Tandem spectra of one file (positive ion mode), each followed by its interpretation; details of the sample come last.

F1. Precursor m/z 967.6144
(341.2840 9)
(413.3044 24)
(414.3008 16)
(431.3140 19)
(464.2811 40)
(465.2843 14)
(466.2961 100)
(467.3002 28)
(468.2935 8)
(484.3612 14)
Best ion formula, uncertain: C52H91N2O10S2+. A better scan would help confirm this. Eluted at 5.1 min.

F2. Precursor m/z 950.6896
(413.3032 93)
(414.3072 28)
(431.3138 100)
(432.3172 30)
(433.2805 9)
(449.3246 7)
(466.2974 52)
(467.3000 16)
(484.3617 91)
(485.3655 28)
Tentatively CC(CCC(O)C(C)C(=O)O)C1CCC2C3C(O)CC4CC(O)CCC4(C)C3CC(O)C12C or a related isomer (C27H46O6, [2M+NH4]+). Another ion of the same compound would help confirm this. Eluted at 5.2 min.
Fragment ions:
  m/z 484.3617 C27H50NO6+
  m/z 466.2974 C22H44NO9+
  m/z 449.3246 C27H45O5+
  m/z 431.3138 C27H43O4+
  m/z 413.3032 C27H41O3+

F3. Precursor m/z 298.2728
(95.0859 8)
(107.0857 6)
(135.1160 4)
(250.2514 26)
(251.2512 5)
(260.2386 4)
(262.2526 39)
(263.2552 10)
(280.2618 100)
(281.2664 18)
Tentatively the lipid SPB 18:2;O2 (C18H35NO2, [M+H]+). Eluted at 5.2 min.
Fragment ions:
  m/z 280.2618 C18H34NO+ (H2O lost)
  m/z 262.2526 C18H32N+ (2 H2O lost)
  m/z 250.2514 C17H32N+ (CH4O2 lost)
  m/z 107.0857 C8H11+
  m/z 95.0859 C7H11+

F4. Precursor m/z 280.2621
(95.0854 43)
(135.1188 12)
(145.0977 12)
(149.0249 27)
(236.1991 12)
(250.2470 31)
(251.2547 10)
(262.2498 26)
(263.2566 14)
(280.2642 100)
Ion formula C18H34NO+; adduct and structure open. Eluted at 5.2 min.

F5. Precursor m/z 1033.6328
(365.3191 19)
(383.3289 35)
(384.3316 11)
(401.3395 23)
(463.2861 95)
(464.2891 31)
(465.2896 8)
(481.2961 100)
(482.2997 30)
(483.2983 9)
Best ion formula, uncertain: C54H97O14S2+. Likely class: Steroids and steroid derivatives. Eluted at 5.3 min.
Fragment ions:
  m/z 401.3395 C27H45O2+
  m/z 383.3289 C27H43O+
  m/z 365.3191 C27H41+

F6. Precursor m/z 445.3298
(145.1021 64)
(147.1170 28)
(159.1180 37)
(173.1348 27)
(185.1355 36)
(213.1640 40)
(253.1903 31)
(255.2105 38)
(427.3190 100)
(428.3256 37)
Ion formula C28H45O4+; adduct and structure open. A better scan would help confirm this. Eluted at 5.3 min.

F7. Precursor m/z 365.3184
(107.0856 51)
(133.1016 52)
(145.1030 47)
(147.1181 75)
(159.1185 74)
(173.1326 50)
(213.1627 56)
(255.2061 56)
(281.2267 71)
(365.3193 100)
Best ion formula, uncertain: C27H41+. Eluted at 5.4 min.

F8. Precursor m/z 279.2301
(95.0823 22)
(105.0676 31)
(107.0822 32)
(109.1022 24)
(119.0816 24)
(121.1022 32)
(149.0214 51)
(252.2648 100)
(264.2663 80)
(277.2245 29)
Best ion formula, uncertain: C18H31O2+. Some main peaks are unassigned, so the spectrum may be mixed. Eluted at 5.4 min.

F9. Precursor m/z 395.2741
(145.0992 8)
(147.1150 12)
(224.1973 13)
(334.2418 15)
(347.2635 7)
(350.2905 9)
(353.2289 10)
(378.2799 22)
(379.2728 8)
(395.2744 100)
Losses from the precursor: C3H6 to 353.2289. No formula scored well. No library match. Eluted at 5.5 min.

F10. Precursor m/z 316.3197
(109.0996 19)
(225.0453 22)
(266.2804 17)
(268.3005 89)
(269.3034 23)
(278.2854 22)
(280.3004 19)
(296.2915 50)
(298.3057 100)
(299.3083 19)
Ion formula C19H42NO2+; adduct and structure open. Eluted at 5.7 min.

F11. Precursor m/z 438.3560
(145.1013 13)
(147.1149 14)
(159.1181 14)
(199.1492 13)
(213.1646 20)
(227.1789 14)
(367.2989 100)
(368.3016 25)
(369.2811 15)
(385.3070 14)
Best ion formula, uncertain: C26H48NO4+. Likely class: Steroids and steroid derivatives. A better scan would help confirm this. Eluted at 5.7 min.
Fragment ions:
  m/z 385.3070 C26H41O2+ (2 H2O + NH3 lost)
  m/z 367.2989 C26H39O+ (H9NO3 lost)
  m/z 227.1789 C17H23+
  m/z 145.1013 C11H13+
Structure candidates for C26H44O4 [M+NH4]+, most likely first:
  Obeticholic acid, CCC1C(O)C2C3CCC(C(C)CCC(=O)O)C3(C)CCC2C2(C)CCC(O)CC12 17%
  CCC(=O)CCC(C)C1CCC2C3C(O)CC4CC(O)CCC4(C)C3CC(O)C12C 7%
  CC(C=O)CC(C)C1CCC2C3C(O)C(C)C4CC(O)CCC4(C)C3CC(O)C12C 4%
  C=C(CCC(C)C1CCC2C3C(O)CC4CC(O)CCC4(C)C3CC(O)C12C)OC 3%
  not listed 69%

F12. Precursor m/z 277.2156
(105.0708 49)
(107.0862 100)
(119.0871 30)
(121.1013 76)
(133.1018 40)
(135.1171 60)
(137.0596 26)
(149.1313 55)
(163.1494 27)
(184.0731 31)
Fragments with one fitting formula: 149.1313 C11H17+, 135.1171 C10H15+, 121.1013 C9H13+. No formula scored well. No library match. Eluted at 5.7 min.

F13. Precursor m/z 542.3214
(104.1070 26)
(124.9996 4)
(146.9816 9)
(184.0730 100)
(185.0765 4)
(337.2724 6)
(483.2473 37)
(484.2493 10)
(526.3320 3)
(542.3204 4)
Best ion formula, uncertain: C26H50NNaO7P+. Likely class: Glycerophospholipids. Eluted at 5.8 min.
Fragment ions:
  m/z 542.3204 C26H50NNaO7P+ precursor
  m/z 483.2473 C23H41NaO7P+ (C3H9N lost)
  m/z 337.2724 C21H37O3+
  m/z 146.9816 C2H5NaO4P+
  m/z 104.1070 C5H14NO+

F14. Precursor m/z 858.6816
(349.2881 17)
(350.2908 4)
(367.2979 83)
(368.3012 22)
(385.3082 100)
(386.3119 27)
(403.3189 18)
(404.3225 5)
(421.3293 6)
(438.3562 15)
Best ion formula, uncertain: C52H92NO8+. Another ion of the same compound would help confirm this. Eluted at 5.8 min.
Fragment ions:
  m/z 438.3562 C26H48NO4+
  m/z 421.3293 C26H45O4+
  m/z 403.3189 C26H43O3+
  m/z 385.3082 C26H41O2+
  m/z 367.2979 C26H39O+
  m/z 349.2881 C26H37+

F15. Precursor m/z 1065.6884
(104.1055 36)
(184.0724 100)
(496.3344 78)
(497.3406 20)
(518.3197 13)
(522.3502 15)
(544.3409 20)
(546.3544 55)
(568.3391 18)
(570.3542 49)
Tentatively the lipid LPC 18:1 (C26H52NO7P, [2M+Na]+). Another ion of the same compound would help confirm this. Eluted at 5.9 min.
Fragment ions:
  m/z 104.1055 C5H14NO+

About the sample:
Source given for the study: animalia
Mass spectrometer: maXis
Preparation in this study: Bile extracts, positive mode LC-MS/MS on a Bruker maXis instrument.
Method: positive mode LC-MS/MS, maXis
Material: bile
Title: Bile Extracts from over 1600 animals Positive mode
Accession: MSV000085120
